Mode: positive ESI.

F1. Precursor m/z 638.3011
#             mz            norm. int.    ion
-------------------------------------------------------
1             155.070       100           C8H11O3+
2             510.345       28
3             87.044        28            C4H7O2+
4             184.074       23            C9H12O4+•
5             259.117       22            C12H19O6+
6             345.154       16            C16H25O8+
7             104.107       16            C5H14NO+
8             107.086       15            C8H11+
9             173.081       14            C8H13O4+
10            95.086        13            C7H11+
Call: Ion formula probably C28H48NO15+. tR 8.7 min.

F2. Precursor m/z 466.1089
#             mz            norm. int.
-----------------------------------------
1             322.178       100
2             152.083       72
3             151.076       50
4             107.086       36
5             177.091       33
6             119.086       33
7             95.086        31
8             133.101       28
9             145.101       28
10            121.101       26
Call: Fragments with one fitting formula: 151.076 C9H11O2+, 121.101 C9H13+, 119.086 C9H11+, 107.086 C8H11+, 95.086 C7H11+. tR 10.2 min.

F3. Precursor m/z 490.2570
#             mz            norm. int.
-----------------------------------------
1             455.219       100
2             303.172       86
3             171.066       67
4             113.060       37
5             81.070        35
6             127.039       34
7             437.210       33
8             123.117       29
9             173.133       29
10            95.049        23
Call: Precursor loses H2O + NH3 to 455.219. Fragments with one fitting formula: 173.133 C13H17+, 171.066 C8H11O4+, 127.039 C6H7O3+, 123.117 C9H15+, 113.060 C6H9O2+, 95.049 C6H7O+, 81.070 C6H9+. Candidate ion formulas, none certain: C23H41NO8P+ (96% of fragment height). tR 9.8 min.

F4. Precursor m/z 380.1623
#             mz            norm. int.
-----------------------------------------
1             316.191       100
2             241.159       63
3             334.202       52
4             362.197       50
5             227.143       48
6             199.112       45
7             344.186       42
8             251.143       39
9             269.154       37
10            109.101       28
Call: Precursor loses HCl to 344.186. Fragments with one fitting formula: 109.101 C8H13+. tR 8.7 min.

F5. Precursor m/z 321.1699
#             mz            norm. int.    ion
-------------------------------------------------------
1             303.195       100
2             321.169       87            C18H25O5+ precursor
3             229.123       84            C15H17O2+ loss of C3H8O3
4             133.101       80
5             289.143       79            C17H21O4+ loss of CH4O
6             303.159       75            C18H23O4+ loss of H2O
7             145.101       74
8             95.086        65            C7H11+
9             261.149       59            C16H21O3+ loss of C2H4O2
10            121.101       59            C9H13+
Call: The ion is C18H25O5+. tR 9.6 min.

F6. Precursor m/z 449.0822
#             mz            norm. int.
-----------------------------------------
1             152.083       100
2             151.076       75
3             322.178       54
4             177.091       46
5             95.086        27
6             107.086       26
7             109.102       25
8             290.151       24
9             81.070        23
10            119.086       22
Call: Fragments with one fitting formula: 151.076 C9H11O2+, 119.086 C9H11+, 109.102 C8H13+, 107.086 C8H11+, 95.086 C7H11+, 81.070 C6H9+. tR 10.2 min.

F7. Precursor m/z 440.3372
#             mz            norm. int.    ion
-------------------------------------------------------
1             369.279       100           C25H37O2+ loss of H9NO3
2             387.290       35            C25H39O3+ loss of 2 H2O + NH3
3             299.258       33            C18H35O3+
4             337.252       14            C24H33O+
5             95.086        13            C7H11+
6             145.101       11
7             107.086       11            C8H11+
8             109.101       10            C8H13+
9             81.070        10            C6H9+
10            121.101       10            C9H13+
Call: Likely Cholic Acid, Methyl Ester, COC(=O)CCC(C)C1CCC2C3C(O)CC4CC(O)CCC4(C)C3CC(O)C12C or a close isomer (C25H42O5, [M+NH4]+). Class: Steroids and steroid derivatives. tR 9.7 min.
Chance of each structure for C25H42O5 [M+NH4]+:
Cholic Acid, Methyl Ester, COC(=O)CCC(C)C1CCC2C3C(O)CC4CC(O)CCC4(C)C3CC(O)C12C, p=0.27
CC(CC(C)C1CCC2C3C(O)CC4CC(O)CCC4(C)C3CC(O)C12C)C(=O)O, p=0.06
COC(=O)CCC(C)C1CC(O)C2C3C(O)CC4CC(O)CCC4(C)C3CCC12C, p=0.03
other, p=0.64

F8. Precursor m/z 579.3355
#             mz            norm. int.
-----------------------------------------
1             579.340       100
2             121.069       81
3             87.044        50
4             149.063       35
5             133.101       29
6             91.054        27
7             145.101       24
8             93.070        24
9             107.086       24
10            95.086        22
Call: Fragments with one fitting formula: 107.086 C8H11+, 95.086 C7H11+, 93.070 C7H9+, 91.054 C7H7+, 87.044 C4H7O2+. Often a marker: 91.054 (benzyl or tropylium); isomers are possible. tR 9.8 min.

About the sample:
Source given for the study: Ocean Environmental Samples
Instrument: Q Exactive
This injection: method: Q Exactive LC-MS
Study: 220420 PlumesBlooms EnvMetabOrbi
Keywords: Ocean
